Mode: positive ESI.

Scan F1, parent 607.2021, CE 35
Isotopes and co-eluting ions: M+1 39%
* 231.0504|0.23 <C9H11O7+>
* 249.0608|0.07 <C9H13O8+>
* 375.0924|0.24 <C15H19O11+>
* 388.2184|0.05
* 391.1006|0.11 <C19H19O9+>
* 409.1136|0.40 <C19H21O10+>
* 411.1136|1.00 <C15H23O13+>
* 427.1242|0.26 <C19H23O11+>
* 480.1729|0.05
* 480.4977|0.06
* 481.1340|0.06 <C22H25O12+>
* 516.9773|0.16
* 518.0956|0.08
* 519.2136|0.20
* 520.3427|0.07
* 520.7209|0.07
* 543.6859|0.05
* 560.3282|0.08
* 561.1982|0.15 <C28H33O12+ (loss of CH2O2)>
* 562.0722|0.07
* 563.8380|0.10
* 589.1787|0.12
-> Ion formula probably C29H35O14+. Elutes at 2435 s.

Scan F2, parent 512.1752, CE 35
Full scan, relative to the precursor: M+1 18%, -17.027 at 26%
* 333.0970|1.00 <C17H17O7+>
-> Ion formula probably C23H30NO12+. Elutes at 2536 s.
Ranked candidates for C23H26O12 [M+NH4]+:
- COc1cc(C2Oc3cc(O)cc(O)c3C=C2OC2OC(CO)C(O)C(O)C2O)cc(OC)c1O, p=0.09
- 7,8,4'-trihydroxy-3',5'-dimethoxyflavanone 4'-O-glucoside, COc1cc(C2CC(=O)c3ccc(O)c(O)c3O2)cc(OC)c1OC1OC(CO)C(O)C(O)C1O, p=0.04
- other, p=0.87

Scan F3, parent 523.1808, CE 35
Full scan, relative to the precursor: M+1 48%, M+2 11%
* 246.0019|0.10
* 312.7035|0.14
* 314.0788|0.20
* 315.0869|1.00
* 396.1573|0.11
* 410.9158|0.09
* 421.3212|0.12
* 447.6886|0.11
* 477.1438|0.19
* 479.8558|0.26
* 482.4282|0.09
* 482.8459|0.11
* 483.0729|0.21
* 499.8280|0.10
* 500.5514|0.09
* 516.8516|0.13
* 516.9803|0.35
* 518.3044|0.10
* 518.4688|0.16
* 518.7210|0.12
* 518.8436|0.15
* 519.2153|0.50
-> Ion formula probably C25H31O12+. Some main peaks are unassigned, so the spectrum may be mixed. Elutes at 2554 s.

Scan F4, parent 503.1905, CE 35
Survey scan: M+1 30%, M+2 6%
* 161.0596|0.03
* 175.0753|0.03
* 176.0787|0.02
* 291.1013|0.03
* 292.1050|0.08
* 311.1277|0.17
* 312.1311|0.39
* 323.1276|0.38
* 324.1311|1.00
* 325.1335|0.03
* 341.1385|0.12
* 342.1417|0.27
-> Ion formula C26H31O10+; adduct and structure open. A better scan would help confirm this. Some main peaks are unassigned, so the spectrum may be mixed. Elutes at 2567 s.

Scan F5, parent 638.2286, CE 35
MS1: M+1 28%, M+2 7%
* 211.0965|1.00 <C11H15O4+>
* 212.0998|0.13
* 223.0967|0.03
* 231.0500|0.07 <C9H11O7+>
* 249.0605|0.02
* 249.0758|0.03
* 273.1129|0.02
* 301.1069|0.03
* 319.1177|0.28 <C17H19O6+>
* 320.1211|0.05
* 375.0925|0.03
* 393.1028|0.06 <C15H21O12+>
* 405.1184|0.12
* 406.1215|0.03
* 411.1138|0.03
* 423.1290|0.12
* 424.1329|0.03
* 441.1397|0.29 <C20H25O11+>
* 442.1427|0.08
* 459.1499|0.39 <C20H27O12+>
* 460.1540|0.11
* 476.1766|0.07 <C20H30NO12+>
-> Ion formula probably C26H40NO17+. Elutes at 2582 s.

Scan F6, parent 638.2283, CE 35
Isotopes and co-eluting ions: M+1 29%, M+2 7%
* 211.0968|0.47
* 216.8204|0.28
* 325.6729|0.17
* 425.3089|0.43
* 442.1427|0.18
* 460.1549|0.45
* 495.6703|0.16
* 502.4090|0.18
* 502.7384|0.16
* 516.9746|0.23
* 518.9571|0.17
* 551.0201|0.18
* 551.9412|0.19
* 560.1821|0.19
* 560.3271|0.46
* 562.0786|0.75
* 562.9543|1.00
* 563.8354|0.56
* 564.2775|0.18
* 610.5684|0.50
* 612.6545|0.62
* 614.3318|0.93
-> Ion formula probably C26H40NO17+. Some main peaks are unassigned, so the spectrum may be mixed. Elutes at 2626 s.

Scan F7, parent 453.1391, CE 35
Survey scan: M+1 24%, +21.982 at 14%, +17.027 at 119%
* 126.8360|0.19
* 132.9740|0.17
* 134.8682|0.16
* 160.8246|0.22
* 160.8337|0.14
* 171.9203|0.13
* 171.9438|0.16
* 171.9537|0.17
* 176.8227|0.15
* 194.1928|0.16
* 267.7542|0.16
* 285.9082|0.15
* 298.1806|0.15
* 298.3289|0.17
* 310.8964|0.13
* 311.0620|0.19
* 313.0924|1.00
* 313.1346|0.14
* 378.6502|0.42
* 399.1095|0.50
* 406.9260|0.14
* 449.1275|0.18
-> Ion formula probably C21H25O11+. Some main peaks are unassigned, so the spectrum may be mixed. Elutes at 2673 s.

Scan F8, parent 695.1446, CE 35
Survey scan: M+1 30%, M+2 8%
* 271.0601|1.00 <C15H11O5+>
* 272.0637|0.03
* 433.1133|0.04 <C21H21O10+>
* 475.1242|0.03
* 517.7198|0.02
* 519.1136|0.27 <C24H23O13+>
* 520.1163|0.04
* 609.1461|0.23 <C27H29O16+ (loss of C3H2O3)>
* 610.1498|0.04
* 614.3723|0.03
* 677.1374|0.03
-> Tentatively Apigenin 7-glucuronide-4'-(6''-malonylglucoside), O=C(O)CC(=O)OCC1OC(Oc2ccc(-c3cc(=O)c4c(O)cc(OC5OC(C(=O)O)C(O)C(O)C5O)cc4o3)cc2)C(O)C(O)C1O or a related isomer (C30H30O19, [M+H]+). Elutes at 2688 s.

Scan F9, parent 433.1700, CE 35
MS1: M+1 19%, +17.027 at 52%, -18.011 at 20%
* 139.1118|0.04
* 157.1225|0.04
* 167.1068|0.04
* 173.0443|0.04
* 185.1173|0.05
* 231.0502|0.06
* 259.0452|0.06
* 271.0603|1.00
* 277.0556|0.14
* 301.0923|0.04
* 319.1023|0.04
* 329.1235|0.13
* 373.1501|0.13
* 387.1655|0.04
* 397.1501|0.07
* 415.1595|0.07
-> Neutral losses: C2H4O2 to 373.1501. Ranked ion formulas (unconfirmed): C20H25N4O7+ (score 0.10, explains 97%). Elutes at 2698 s.

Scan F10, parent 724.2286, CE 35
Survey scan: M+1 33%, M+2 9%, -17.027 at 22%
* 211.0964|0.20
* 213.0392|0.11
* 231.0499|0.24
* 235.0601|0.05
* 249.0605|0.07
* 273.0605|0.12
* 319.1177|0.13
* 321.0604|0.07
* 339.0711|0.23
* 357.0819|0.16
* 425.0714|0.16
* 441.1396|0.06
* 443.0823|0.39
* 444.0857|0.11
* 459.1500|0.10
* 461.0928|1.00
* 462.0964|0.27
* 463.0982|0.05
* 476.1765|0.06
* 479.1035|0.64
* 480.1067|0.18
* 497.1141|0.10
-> Ranked ion formulas (unconfirmed): C40H39NO10P+ (score 0.20, explains 100%); C42H34N3O9+ (score 0.14, explains 100%). Elutes at 2706 s.

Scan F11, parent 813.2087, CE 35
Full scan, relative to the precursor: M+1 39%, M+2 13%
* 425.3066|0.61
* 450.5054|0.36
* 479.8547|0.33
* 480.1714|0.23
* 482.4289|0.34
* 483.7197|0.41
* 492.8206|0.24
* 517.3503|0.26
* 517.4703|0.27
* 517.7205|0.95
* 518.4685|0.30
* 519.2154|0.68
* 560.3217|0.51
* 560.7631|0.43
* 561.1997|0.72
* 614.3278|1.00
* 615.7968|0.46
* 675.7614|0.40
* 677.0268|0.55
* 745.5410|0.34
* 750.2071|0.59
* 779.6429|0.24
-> Ion formula C35H41O22+; adduct and structure open. A better scan would help confirm this. Some main peaks are unassigned, so the spectrum may be mixed. Elutes at 2717 s.

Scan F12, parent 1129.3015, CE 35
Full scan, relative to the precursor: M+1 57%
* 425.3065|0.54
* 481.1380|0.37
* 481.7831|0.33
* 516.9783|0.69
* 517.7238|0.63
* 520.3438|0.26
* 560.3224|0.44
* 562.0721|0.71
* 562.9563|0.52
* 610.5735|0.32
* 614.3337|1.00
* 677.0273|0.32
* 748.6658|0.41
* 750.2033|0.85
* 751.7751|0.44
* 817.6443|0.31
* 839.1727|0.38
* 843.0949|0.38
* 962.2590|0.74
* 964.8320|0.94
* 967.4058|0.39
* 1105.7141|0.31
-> Ion formula probably C52H57O28+. Some main peaks are unassigned, so the spectrum may be mixed. Elutes at 2721 s.

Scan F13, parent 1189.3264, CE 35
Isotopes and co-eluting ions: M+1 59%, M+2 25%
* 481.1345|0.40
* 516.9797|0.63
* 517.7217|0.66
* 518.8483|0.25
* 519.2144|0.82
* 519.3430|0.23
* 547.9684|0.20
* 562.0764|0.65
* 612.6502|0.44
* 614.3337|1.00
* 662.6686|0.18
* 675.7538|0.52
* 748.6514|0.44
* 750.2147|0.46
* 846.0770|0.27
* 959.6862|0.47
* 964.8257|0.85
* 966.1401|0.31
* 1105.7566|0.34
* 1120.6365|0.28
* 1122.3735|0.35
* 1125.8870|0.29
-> Ion formula probably C54H61O30+. A better scan would help confirm this. Some main peaks are unassigned, so the spectrum may be mixed. Elutes at 2801 s.

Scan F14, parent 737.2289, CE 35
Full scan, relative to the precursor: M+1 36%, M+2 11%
* 260.8092|0.02
* 271.0598|0.83 <C15H11O5+>
* 278.9707|0.03
* 425.2799|0.03
* 433.1127|1.00 <C21H21O10+>
* 516.9689|0.05
* 517.3592|0.02
* 517.7206|0.08
* 518.4644|0.04
* 518.5961|0.03
* 518.8384|0.04
* 519.9709|0.03
* 520.3442|0.04
* 560.7542|0.03
* 562.0737|0.08
* 563.8383|0.07
* 575.1767|0.19 <C28H31O13+>
* 614.3113|0.14
* 614.7436|0.05
* 673.2240|0.03
* 674.0195|0.03
* 677.0220|0.08
-> Ion formula probably C34H41O18+. Elutes at 2845 s.

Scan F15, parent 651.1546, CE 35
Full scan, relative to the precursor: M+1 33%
* 271.0596|1.00 <C15H11O5+>
* 272.0631|0.17
* 403.1020|0.02
* 433.1125|0.03
* 519.1123|0.67 <C24H23O13+>
* 520.1160|0.16
* 565.1544|0.03
-> Ion C29H31O17+, likely [M+H]+ of C29H30O17; structure open. Elutes at 2860 s.

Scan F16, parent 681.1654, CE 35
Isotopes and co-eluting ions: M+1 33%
* 258.0520|0.02
* 286.0470|0.10
* 301.0703|1.00 <C16H13O6+>
* 302.0738|0.18
* 463.1239|0.08 <C22H23O11+>
* 505.1343|0.03
* 549.1236|0.35 <C25H25O14+>
* 550.1271|0.10
* 595.1664|0.05 <C27H31O15+ (loss of C3H2O3)>
-> Ion C30H33O18+, likely [M+H]+ of C30H32O18; structure open. Elutes at 2900 s.

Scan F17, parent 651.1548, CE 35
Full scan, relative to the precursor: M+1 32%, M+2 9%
* 271.0596|1.00 <C15H11O5+>
* 272.0631|0.16
* 433.1124|0.06 <C21H21O10+>
* 475.1232|0.03
* 519.1122|0.49 <C24H23O13+>
* 520.1158|0.11
* 565.1548|0.04 <C26H29O14+ (loss of C3H2O3)>
-> Ion C29H31O17+, likely [M+H]+ of C29H30O17; structure open. Elutes at 2912 s.

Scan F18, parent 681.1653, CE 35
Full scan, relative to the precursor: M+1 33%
* 258.0521|0.03
* 286.0469|0.10
* 301.0701|1.00 <C16H13O6+>
* 302.0737|0.20
* 433.1102|0.05
* 434.1167|0.02
* 463.1232|0.11 <C22H23O11+>
* 505.1331|0.06 <C24H25O12+>
* 519.2122|0.02
* 549.1233|0.77 <C25H25O14+>
* 550.1264|0.24
* 562.9523|0.02
* 595.1647|0.08 <C27H31O15+ (loss of C3H2O3)>
-> Ion C30H33O18+, likely [M+H]+ of C30H32O18; structure open. Elutes at 2946 s.

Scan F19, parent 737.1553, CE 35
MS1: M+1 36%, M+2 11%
* 271.0592|1.00 <C15H11O5+>
* 272.0627|0.14
* 433.1119|0.05 <C21H21O10+>
* 475.1227|0.02
* 489.1015|0.03
* 519.1117|0.55 <C24H23O13+>
* 520.1154|0.15
* 521.1176|0.03
* 651.1540|0.11 <C29H31O17+ (loss of C3H2O3)>
* 652.1573|0.03
* 737.1550|0.05 <C32H33O20+ (precursor)>
-> Ion formula probably C32H33O20+. Elutes at 2952 s.

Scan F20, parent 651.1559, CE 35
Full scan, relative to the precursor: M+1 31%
* 271.0598|1.00 <C15H11O5+>
* 272.0633|0.16
* 433.1128|0.06 <C21H21O10+>
* 475.1232|0.03
* 519.1127|0.46 <C24H23O13+>
* 520.1165|0.10
* 565.1553|0.04 <C26H29O14+ (loss of C3H2O3)>
-> Ion C29H31O17+, likely [M+H]+ of C29H30O17; structure open. Elutes at 2966 s.

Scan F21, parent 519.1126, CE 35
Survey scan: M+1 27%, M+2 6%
* 271.0598|1.00 <C15H11O5+>
* 272.0635|0.14
* 433.1129|0.20 <C21H21O10+ (loss of C3H2O3)>
* 434.1167|0.04
* 475.1246|0.02
-> Tentatively O=C(O)CC(=O)OCC1OC(Oc2cc(O)c3c(=O)cc(-c4ccc(O)cc4)oc3c2)C(O)C(O)C1O or a related isomer (C24H22O13, [M+H]+). Elutes at 2998 s.

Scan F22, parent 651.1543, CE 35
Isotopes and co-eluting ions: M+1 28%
* 271.0600|1.00 <C15H11O5+>
* 403.1020|0.02
* 433.1130|0.07 <C21H21O10+>
* 475.1239|0.04
* 519.1133|0.68 <C24H23O13+>
* 565.1558|0.06 <C26H29O14+ (loss of C3H2O3)>
-> Ion C29H31O17+, likely [M+H]+ of C29H30O17; structure open. Elutes at 3003 s.

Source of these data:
Listed for the study as a whole: Petroselinum crispum, blank sample
Mass spectrometer: LTQ-FT (Thermo Fisher Scientific)
Run details: treatment: cultivation shelf grown; organism: Petroselinum crispum; tissue: root; cultivar: Paramount
Title: LC-MS analysis of parsley
